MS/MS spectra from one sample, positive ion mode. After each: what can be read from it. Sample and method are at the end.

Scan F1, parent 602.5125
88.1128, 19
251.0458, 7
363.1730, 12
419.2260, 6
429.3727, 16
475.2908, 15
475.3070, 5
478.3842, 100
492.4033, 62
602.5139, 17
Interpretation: Tentative composition C38H68NO4+. This scan alone may not settle the call. Much of the strong signal is not assigned to this ion. Retention 676 s.

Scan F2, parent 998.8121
102.1276, 7 <C6H16N+>
116.1429, 7 <C7H18N+>
603.5350, 7
627.5284, 11 <C39H72NaO4+>
651.5303, 31
653.5482, 5
880.7259, 6
948.7964, 69
965.8237, 84
998.8161, 100 <C63H109NNaO6+ precursor>
Interpretation: Tentative composition C63H109NNaO6+. Another ion of the same compound would help confirm this. Estimated probability 0.89. Retention 626 s.

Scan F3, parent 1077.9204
184.0733, 18 <C5H15NO4P+>
795.6740, 3 <C47H92N2O5P+>
898.7798, 1
1051.9135, 32 <C63H124N2O7P+ loss of C2H2>
1077.9302, 100 <C65H126N2O7P+ precursor>
Interpretation: A weak lead: SM 60:4;O3, C65H125N2O7P, [M+H]+. Estimated probability 0.51. Retention 611 s.

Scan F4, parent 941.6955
88.1127, 38
89.1165, 4
577.5135, 14 <C39H70K+>
578.5180, 5
597.4813, 4
599.5013, 84 <C39H67O4+>
601.5157, 5 <C39H69O4+>
879.7377, 14
896.7615, 4
941.6975, 100 <C59H98KO6+ precursor>
Interpretation: Tentative composition C59H98KO6+. Retention 605 s.

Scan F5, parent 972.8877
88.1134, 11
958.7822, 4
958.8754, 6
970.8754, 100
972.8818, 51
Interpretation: Tentative composition C62H116NO6+. Retention 631 s.

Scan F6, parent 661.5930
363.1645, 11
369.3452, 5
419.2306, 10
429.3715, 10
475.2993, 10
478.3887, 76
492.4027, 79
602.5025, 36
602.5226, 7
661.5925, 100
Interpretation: Tentative composition C44H78NaO2+. Another ion of the same compound would help confirm this. Much of the strong signal is not assigned to this ion. Retention 676 s.

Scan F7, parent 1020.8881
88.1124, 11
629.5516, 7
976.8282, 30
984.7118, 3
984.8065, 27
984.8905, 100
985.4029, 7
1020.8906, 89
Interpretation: Tentative composition C66H116NO6+. What was isolated is the M+2 isotope of that ion. Retention 634 s.

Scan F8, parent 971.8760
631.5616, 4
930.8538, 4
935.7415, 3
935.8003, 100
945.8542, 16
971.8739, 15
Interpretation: Tentative composition C61H115N2O6+. Another ion of the same compound would help confirm this. Much of the strong signal is not assigned to this ion. Retention 656 s.

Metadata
Source: Mus musculus
Material: plasma
Treatment: maternal control diet plus BPA
Time: 10 months
Data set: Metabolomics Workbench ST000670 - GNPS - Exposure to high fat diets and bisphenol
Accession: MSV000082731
